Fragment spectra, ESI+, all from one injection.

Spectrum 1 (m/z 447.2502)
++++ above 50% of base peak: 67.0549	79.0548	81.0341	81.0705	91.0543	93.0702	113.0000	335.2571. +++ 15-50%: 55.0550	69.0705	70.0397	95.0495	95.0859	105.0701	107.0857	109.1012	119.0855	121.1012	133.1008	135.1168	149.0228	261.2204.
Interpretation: Tentative composition C22H40O7P+. CE 27.5.
Chance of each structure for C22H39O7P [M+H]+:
- 17% CCC=CCC=CCC=CCCCCCCCC(=O)OCC(O)COP(=O)(O)OC (in silico)
- 83% other

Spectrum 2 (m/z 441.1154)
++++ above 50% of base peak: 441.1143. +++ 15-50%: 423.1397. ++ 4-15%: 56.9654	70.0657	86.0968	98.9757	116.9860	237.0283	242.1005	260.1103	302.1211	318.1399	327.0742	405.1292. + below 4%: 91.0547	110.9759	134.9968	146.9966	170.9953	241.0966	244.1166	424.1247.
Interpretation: By mass alone: 91.0547 C7H7+, 86.0968 C5H12N+, 70.0657 C4H8N+. Often a marker: 91.0547 (benzyl or tropylium), 86.0968 (leucine or isoleucine immonium), 70.0657 (proline immonium); isomers are possible. CE 27.5.

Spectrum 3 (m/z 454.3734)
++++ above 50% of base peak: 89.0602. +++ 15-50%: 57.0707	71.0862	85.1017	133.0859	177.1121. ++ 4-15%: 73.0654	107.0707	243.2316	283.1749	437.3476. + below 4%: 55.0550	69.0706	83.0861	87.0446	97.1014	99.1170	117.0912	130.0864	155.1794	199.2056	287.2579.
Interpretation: Mass differences fit NH3 to 437.3476. [M+NH4]+ of C23H48O7; a weak lead is CCCCCCCCCCCOCCOCCOCCOCCOCCOCCO or something close to it. CE 27.5.
Chance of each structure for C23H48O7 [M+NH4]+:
- 67% CCCCCCCCCCCOCCOCCOCCOCCOCCOCCO
- 33% other

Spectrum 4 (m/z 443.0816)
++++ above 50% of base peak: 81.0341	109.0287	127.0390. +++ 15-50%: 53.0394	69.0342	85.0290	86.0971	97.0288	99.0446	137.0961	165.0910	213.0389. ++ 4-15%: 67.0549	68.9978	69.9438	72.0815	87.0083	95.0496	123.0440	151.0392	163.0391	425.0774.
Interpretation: By mass alone: 137.0961 C9H13O+, 127.0390 C6H7O3+, 109.0287 C6H5O2+, 97.0288 C5H5O2+, 81.0341 C5H5O+. CE 27.5.

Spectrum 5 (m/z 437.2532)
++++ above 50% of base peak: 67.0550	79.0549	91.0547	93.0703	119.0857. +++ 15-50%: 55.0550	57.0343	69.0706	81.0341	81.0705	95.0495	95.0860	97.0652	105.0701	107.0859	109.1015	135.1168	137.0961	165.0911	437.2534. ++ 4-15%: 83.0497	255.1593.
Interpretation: Tentative composition C24H37O7+. CE 27.5.

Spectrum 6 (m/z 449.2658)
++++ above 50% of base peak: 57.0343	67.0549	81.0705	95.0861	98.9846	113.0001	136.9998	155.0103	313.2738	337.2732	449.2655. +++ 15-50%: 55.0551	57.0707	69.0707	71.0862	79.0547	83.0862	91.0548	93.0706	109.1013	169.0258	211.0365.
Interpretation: By mass alone: 109.1013 C8H13+, 95.0861 C7H11+, 91.0548 C7H7+, 79.0547 C6H7+. Often a marker: 91.0548 (benzyl or tropylium); isomers are possible. Candidate ion formulas, none certain: C22H42O7P+ 0.32. CE 27.5.

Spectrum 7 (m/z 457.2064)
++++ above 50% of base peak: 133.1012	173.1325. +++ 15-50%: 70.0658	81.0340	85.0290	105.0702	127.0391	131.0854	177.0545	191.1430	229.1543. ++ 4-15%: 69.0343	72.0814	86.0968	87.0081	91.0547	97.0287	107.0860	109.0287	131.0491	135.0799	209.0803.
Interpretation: Mass differences fit C12H20O10 to 133.1012. By mass alone: 173.1325 C13H17+, 133.1012 C10H13+, 131.0854 C10H11+, 105.0702 C8H9+, 85.0290 C4H5O2+. CE 27.5.

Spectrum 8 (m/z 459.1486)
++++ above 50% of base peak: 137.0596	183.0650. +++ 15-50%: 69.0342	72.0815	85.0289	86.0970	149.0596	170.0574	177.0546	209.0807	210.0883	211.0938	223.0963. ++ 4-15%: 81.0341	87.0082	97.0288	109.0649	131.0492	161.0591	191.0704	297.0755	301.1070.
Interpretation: By mass alone: 109.0649 C7H9O+, 97.0288 C5H5O2+, 87.0082 C3H3O3+, 86.0970 C5H12N+, 85.0289 C4H5O2+. Often a marker: 86.0970 (leucine or isoleucine immonium); isomers are possible. CE 27.5.

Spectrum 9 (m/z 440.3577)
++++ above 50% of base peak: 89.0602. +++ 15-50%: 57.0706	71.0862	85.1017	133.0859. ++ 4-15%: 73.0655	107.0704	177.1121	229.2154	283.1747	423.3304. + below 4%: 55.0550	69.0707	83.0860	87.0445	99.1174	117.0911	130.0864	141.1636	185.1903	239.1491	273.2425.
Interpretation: [M+NH4]+ of C22H46O7; a weak lead is CCCCCCCCCCOCCOCCOCCOCCOCCOCCO or something close to it. CE 27.5.
Chance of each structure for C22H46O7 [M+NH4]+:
- 64% CCCCCCCCCCOCCOCCOCCOCCOCCOCCO
- 6% CC(C)CCCCCCCOCCOCCOCCOCCOCCOCCO
- 30% other

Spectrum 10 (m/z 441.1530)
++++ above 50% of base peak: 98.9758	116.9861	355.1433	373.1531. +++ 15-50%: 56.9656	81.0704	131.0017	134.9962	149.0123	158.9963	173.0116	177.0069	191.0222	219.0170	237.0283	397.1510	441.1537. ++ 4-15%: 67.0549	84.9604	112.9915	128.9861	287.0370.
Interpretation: By mass alone: 81.0704 C6H9+. CE 27.5.

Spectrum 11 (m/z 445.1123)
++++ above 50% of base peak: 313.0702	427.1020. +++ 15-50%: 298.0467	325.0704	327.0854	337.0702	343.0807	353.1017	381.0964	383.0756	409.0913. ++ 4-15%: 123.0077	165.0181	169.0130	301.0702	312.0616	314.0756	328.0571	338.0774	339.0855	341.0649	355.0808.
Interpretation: Mass differences fit H2O to 427.1020, 2 H2O to 409.0913, CH2O2 + H2O to 381.0964, C5H8O4 to 313.0702. C22H21O10+; most likely C22H20O10 as [M+H]+. No structure assigned. Class: Flavonoids. CE 27.5.

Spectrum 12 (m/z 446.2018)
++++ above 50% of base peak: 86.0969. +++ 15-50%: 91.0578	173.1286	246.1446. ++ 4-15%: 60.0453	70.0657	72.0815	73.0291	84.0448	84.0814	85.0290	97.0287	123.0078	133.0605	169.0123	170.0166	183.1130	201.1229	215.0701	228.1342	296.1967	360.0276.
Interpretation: By mass alone: 173.1286 C8H17N2O2+, 86.0969 C5H12N+, 85.0290 C4H5O2+, 84.0814 C5H10N+, 70.0657 C4H8N+. Often a marker: 86.0969 (leucine or isoleucine immonium); isomers are possible. CE 27.5.

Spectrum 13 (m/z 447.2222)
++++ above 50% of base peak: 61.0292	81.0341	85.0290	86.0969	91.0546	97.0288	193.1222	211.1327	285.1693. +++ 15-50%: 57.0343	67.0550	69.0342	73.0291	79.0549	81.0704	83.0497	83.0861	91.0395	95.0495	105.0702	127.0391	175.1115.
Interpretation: Mass differences fit C6H10O5 to 285.1693. By mass alone: 97.0288 C5H5O2+, 91.0546 C7H7+, 86.0969 C5H12N+, 85.0290 C4H5O2+, 81.0341 C5H5O+. Often a marker: 91.0546 (benzyl or tropylium), 86.0969 (leucine or isoleucine immonium); isomers are possible. CE 27.5.

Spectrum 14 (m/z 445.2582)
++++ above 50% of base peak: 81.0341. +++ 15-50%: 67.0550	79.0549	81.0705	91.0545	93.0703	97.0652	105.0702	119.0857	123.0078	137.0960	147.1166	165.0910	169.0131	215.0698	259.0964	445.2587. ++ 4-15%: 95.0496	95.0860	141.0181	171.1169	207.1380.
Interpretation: Tentative composition C26H37O6+. CE 27.5.

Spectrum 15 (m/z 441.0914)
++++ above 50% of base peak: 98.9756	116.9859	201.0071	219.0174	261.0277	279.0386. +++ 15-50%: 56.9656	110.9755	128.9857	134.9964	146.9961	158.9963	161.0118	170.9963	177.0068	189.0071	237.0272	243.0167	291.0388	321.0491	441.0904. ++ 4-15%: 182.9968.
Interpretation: Likely metal adduct ion. CE 27.5.

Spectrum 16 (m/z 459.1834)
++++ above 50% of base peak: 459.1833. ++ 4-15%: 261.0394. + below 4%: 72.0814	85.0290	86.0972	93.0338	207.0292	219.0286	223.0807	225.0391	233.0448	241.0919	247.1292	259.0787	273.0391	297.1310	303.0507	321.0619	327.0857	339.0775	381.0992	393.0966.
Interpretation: Mass differences fit C6H10O5 to 297.1310. By mass alone: 93.0338 C6H5O+, 85.0290 C4H5O2+. CE 27.5.

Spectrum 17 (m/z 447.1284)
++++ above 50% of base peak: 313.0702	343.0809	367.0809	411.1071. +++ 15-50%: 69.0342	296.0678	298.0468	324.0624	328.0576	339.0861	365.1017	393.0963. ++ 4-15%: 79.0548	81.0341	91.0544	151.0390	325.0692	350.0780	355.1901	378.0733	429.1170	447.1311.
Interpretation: [M+H]+ of C22H22O10; a weak lead is COc1cc(-c2cc(=O)c3c(O)c(C4OC(C)C(O)C(O)C4O)c(O)cc3o2)ccc1O or something close to it. Class: Flavonoids. CE 27.5.

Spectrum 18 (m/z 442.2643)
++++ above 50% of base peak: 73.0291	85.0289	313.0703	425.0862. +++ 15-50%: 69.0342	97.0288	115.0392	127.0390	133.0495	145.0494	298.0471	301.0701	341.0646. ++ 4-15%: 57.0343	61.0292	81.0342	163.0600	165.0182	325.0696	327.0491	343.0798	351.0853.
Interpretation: Composition C19H40NO10+; not identified further. Class: Fatty Acyls. CE 27.5.

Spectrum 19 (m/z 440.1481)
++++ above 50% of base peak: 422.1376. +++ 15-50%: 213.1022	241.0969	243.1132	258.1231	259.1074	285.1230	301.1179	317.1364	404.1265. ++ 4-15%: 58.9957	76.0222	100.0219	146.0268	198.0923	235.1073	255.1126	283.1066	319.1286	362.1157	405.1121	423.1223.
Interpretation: Mass differences fit NH3 to 423.1223, H2O to 422.1376, H2O + NH3 to 405.1121. C19H26N3O7S+; most likely C19H25N3O7S as [M+H]+. No structure assigned. CE 27.5.

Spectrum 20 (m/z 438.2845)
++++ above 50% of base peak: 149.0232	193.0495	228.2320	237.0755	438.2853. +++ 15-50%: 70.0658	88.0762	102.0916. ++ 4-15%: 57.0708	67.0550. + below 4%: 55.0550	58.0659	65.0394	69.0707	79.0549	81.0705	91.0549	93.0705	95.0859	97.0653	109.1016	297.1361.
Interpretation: Tentative composition C24H40NO6+. CE 27.5.

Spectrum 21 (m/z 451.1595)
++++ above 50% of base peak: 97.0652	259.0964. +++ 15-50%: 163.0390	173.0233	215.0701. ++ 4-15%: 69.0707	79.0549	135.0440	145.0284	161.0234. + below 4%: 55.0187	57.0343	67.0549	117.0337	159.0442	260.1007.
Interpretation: Tentative composition C22H27O10+. CE 27.5.

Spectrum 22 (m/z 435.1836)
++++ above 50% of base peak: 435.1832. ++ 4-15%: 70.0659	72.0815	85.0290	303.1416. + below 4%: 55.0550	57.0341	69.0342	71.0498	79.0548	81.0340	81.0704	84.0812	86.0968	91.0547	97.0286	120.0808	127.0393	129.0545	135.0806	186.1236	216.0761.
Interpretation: Mass differences fit C5H8O4 to 303.1416. By mass alone: 120.0808 C8H10N+, 86.0968 C5H12N+, 85.0290 C4H5O2+, 84.0812 C5H10N+, 81.0340 C5H5O+. Often a marker: 120.0808 (phenylalanine immonium), 86.0968 (leucine or isoleucine immonium), 84.0812 (lysine or pipecolate immonium); isomers are possible. CE 27.5.

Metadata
Study organism: Oenanthe javanica
Acquired on: Q Exactive
Dataset: Reference metabolome of Oenanthe javanica, several tissues, redundant spectra removed
